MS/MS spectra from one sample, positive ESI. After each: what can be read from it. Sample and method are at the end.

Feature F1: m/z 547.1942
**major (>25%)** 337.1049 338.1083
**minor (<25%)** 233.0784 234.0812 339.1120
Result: Candidate ion formulas, none certain: C26H31N2O11+, score 0.09. Observed at 8 s.

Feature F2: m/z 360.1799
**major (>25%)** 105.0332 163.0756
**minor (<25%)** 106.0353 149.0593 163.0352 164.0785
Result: [M+NH4]+ of C20H22O5; best candidate, uncertain: Di(propylene glycol) dibenzoate, CC(COCC(C)OC(=O)c1ccccc1)OC(=O)c1ccccc1. Class: Benzene and substituted derivatives. (p = 0.63). Observed at 3 s.
Structure candidates for C20H22O5 [M+NH4]+, most likely first: 0.63 Di(propylene glycol) dibenzoate, CC(COCC(C)OC(=O)c1ccccc1)OC(=O)c1ccccc1; 0.14 2-(2-benzoyloxypropoxy)propyl benzoate, CC(COC(=O)c1ccccc1)OCC(C)OC(=O)c1ccccc1; 0.06 2-(1-benzoyloxypropan-2-yloxy)propyl benzoate, CC(COC(=O)c1ccccc1)OC(C)COC(=O)c1ccccc1; 0.04 3-(3-benzoyloxypropoxy)propyl benzoate, O=C(OCCCOCCCOC(=O)c1ccccc1)c1ccccc1; 0.13 something else

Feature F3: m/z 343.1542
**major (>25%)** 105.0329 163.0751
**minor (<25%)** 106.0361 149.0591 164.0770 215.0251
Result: [M+H]+ of C20H22O5; best candidate, uncertain: Di(propylene glycol) dibenzoate, CC(COCC(C)OC(=O)c1ccccc1)OC(=O)c1ccccc1. Class: Benzene and substituted derivatives. (p = 0.61). Observed at 5 s.
Structure candidates for C20H22O5 [M+H]+, most likely first: 0.61 Di(propylene glycol) dibenzoate, CC(COCC(C)OC(=O)c1ccccc1)OC(=O)c1ccccc1; 0.11 2-(2-benzoyloxypropoxy)propyl benzoate, CC(COC(=O)c1ccccc1)OCC(C)OC(=O)c1ccccc1; 0.10 3-(3-benzoyloxypropoxy)propyl benzoate, O=C(OCCCOCCCOC(=O)c1ccccc1)c1ccccc1; 0.09 2-(1-benzoyloxypropan-2-yloxy)propyl benzoate, CC(COC(=O)c1ccccc1)OC(C)COC(=O)c1ccccc1; 0.09 something else

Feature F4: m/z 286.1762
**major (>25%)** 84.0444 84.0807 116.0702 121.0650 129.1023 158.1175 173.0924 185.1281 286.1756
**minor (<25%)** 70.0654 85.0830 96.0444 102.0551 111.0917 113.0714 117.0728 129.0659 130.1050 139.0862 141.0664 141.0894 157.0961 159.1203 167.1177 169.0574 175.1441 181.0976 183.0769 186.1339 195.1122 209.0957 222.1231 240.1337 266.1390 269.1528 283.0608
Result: Losses from the precursor: C3H9NO2 to 195.1122. Ion C13H24N3O4+, likely [M+H]+ of C13H23N3O4; structure open. Class: Carboxylic acids and derivatives. This scan alone may not settle the call. (p = 0.85). Observed at 33 s.
Structure candidates for C13H23N3O4 [M+H]+, most likely first: 0.42 Ala-Val-Pro, CC(N)C(=O)NC(C(=O)N1CCCC1C(=O)O)C(C)C; 0.03 Val-Ala-Pro, CC(NC(=O)C(N)C(C)C)C(=O)N1CCCC1C(=O)O; 0.03 CC(C)CC(N)C(=O)NCC(=O)N1CCCC1C(=O)O; 0.52 something else

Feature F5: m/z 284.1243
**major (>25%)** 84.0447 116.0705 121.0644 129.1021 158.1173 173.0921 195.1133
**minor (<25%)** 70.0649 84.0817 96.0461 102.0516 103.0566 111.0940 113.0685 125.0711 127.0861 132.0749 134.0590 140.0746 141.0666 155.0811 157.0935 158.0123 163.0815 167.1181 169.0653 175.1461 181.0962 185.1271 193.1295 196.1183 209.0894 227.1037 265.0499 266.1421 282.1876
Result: Fragments: 195.1133 C10H15N2O2+, 116.0705 C5H10NO2+. Ion C12H18N3O5+, likely [M+H]+ of C12H17N3O5; structure open. (p = 0.75). Observed at 36 s.
Structure candidates, most likely first: 0.40 O=C1CCC(C(=O)NCC(=O)N2CCCC2C(=O)O)N1 as [M+H]+; 0.07 Cyclopetide 2, O=C(O)CCC1N=C(O)C2CCCN2C(=O)CN=C1O as [M+H]+; 0.05 Glu-Gly-Pro, NC(CCC(=O)O)C(=O)NCC(=O)N1CCCC1C(=O)O as [M+H-H2O]+; 0.48 something else

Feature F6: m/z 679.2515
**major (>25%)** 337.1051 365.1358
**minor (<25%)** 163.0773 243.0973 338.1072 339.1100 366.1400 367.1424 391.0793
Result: Candidate ion formulas, none certain: C40H39O10+, score 0.12. Observed at 6 s.

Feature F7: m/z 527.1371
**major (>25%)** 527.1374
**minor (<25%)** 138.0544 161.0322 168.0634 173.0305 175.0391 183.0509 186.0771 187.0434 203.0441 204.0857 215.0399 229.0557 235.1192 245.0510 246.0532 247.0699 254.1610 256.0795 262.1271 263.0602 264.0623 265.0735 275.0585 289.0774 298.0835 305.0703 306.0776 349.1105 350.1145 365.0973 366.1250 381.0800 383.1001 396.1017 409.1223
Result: Losses from the precursor: C6H10O4 to 381.0800. Candidate ion formulas, none certain: C18H27N2O16+, score 0.17. Observed at 16 s.

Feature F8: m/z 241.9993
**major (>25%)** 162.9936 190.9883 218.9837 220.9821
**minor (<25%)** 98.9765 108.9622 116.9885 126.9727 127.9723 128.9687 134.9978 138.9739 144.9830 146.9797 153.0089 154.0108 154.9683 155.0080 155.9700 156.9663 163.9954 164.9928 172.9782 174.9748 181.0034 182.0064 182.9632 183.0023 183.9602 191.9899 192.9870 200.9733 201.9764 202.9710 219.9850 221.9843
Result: Reads as inorganic or metal-containing ion. This scan alone may not settle the call. (p = 0.78). Observed at 14 s.

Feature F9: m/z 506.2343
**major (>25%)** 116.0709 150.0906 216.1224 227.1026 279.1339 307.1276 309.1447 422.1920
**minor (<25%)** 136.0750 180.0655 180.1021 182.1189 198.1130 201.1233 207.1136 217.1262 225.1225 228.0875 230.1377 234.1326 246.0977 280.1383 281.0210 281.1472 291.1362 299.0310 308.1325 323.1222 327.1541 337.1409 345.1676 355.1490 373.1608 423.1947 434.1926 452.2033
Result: Losses from the precursor: 3 H2O to 452.2033. Ion C21H36N3O11+, likely [M+H]+ of C21H35N3O11; structure open. (p = 0.75). Observed at 38 s.
Structure candidates for C21H35N3O11 [M+H]+, most likely first: 0.13 CC(C)C(NCC(=O)C(O)C(O)C(O)CO)C(=O)NC(CCC(=O)O)C(=O)N1CCCC1C(=O)O (in silico); 0.87 something else

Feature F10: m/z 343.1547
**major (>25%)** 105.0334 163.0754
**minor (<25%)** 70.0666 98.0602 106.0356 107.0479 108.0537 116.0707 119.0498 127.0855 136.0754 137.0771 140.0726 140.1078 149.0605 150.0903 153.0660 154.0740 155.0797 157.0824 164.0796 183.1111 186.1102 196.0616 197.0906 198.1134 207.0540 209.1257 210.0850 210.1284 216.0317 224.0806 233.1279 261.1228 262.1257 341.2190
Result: [M+H]+ of C20H22O5; a weak lead is Di(propylene glycol) dibenzoate, CC(COCC(C)OC(=O)c1ccccc1)OC(=O)c1ccccc1 or something close to it. Class: Benzene and substituted derivatives. (p = 0.58). Observed at 46 s.
Structure candidates for C20H22O5 [M+H]+, most likely first: 0.38 Di(propylene glycol) dibenzoate, CC(COCC(C)OC(=O)c1ccccc1)OC(=O)c1ccccc1; 0.23 2-(2-benzoyloxypropoxy)propyl benzoate, CC(COC(=O)c1ccccc1)OCC(C)OC(=O)c1ccccc1; 0.12 3-(3-benzoyloxypropoxy)propyl benzoate, O=C(OCCCOCCCOC(=O)c1ccccc1)c1ccccc1; 0.03 3-(2-benzoyloxypropoxy)propyl benzoate, CC(COCCCOC(=O)c1ccccc1)OC(=O)c1ccccc1; 0.24 something else

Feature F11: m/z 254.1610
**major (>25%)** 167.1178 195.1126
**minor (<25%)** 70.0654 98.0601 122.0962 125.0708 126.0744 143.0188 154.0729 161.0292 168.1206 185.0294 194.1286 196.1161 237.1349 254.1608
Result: [M+H]+ of C11H19N5O2; a weak lead is Verpacamide A, NC(N)=NCCCC1NC(=O)C2CCCN2C1=O or something close to it. Class: Carboxylic acids and derivatives. (p = 0.58). Observed at 17 s.
Structure candidates for C11H19N5O2 [M+H]+, most likely first: 0.58 Verpacamide A, NC(N)=NCCCC1NC(=O)C2CCCN2C1=O; 0.42 something else

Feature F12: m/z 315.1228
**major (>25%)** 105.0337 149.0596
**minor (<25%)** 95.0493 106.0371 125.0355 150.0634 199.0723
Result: Peaks explained: 149.0596 C9H9O2+, 105.0337 C7H5O+. [M+H]+ of C18H18O5; best candidate, uncertain: Diethylene glycol dibenzoate, O=C(OCCOCCOC(=O)c1ccccc1)c1ccccc1. (p = 0.56). Observed at 41 s.
Structure candidates for C18H18O5 [M+H]+, most likely first: 0.56 Diethylene glycol dibenzoate, O=C(OCCOCCOC(=O)c1ccccc1)c1ccccc1; 0.44 something else

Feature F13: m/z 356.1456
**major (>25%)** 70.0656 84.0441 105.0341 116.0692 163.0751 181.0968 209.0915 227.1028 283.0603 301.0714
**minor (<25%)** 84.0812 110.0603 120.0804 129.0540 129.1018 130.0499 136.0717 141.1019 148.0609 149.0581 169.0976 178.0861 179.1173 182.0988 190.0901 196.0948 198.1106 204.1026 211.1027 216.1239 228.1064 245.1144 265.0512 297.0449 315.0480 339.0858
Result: Losses from the precursor: C5H7NO3 to 227.1028. The ion is C15H22N3O7+. This scan alone may not settle the call. (p = 0.96). Observed at 35 s.
Structure candidates, most likely first: 0.17 Glu-Glu-Pro, NC(CCC(=O)O)C(=O)NC(CCC(=O)O)C(=O)N1CCCC1C(=O)O as [M+H-H2O]+; 0.13 O=C(O)CCC(NC(=O)C1CCC(=O)N1)C(=O)N1CCCC1C(=O)O as [M+H]+ (in silico); 0.70 something else

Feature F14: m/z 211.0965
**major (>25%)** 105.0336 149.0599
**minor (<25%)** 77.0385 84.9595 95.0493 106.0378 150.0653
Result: Fragments: 149.0599 C9H9O2+, 105.0336 C7H5O+, 95.0493 C6H7O+. Likely 2-(2-Hydroxyethoxy)ethyl benzoate, O=C(OCCOCCO)c1ccccc1 (C11H14O4, [M+H]+). Class: Benzene and substituted derivatives. (p = 0.75). Observed at 3 s.
Structure candidates for C11H14O4 [M+H]+, most likely first: 0.75 2-(2-Hydroxyethoxy)ethyl benzoate, O=C(OCCOCCO)c1ccccc1; 0.25 something else

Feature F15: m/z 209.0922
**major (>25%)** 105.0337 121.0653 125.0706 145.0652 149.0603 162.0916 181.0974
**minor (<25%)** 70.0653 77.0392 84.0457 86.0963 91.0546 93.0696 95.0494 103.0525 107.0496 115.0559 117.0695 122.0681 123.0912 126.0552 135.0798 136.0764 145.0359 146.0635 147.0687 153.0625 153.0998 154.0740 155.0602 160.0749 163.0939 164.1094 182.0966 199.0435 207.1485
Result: Losses from the precursor: CO to 181.0974, 3 H2O to 155.0602. Tentative composition C10H13N2O3+. (p = 0.89). Observed at 27 s.

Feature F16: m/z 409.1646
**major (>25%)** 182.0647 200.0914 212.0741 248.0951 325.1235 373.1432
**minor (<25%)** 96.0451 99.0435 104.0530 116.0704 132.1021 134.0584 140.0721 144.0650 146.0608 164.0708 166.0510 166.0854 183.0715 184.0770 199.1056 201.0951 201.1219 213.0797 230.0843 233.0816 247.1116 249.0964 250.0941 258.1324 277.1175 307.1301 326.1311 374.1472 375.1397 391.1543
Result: Losses from the precursor: H2O to 391.1543, 2 H2O to 373.1432, C6H10O5 to 247.1116. Assigned ions: 325.1235 C15H21N2O4S+, 248.0951 C10H18NO4S+. Tentative composition C16H29N2O8S+. (p = 0.69). Observed at 41 s.
Structure candidates for C16H28N2O8S [M+H]+, most likely first: 0.15 CSCCC(NCC(=O)C(O)C(O)C(O)CO)C(=O)N1CCCC1C(=O)O (in silico); 0.85 something else

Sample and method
Source: Homo sapiens
Instrument: maXis
Preparation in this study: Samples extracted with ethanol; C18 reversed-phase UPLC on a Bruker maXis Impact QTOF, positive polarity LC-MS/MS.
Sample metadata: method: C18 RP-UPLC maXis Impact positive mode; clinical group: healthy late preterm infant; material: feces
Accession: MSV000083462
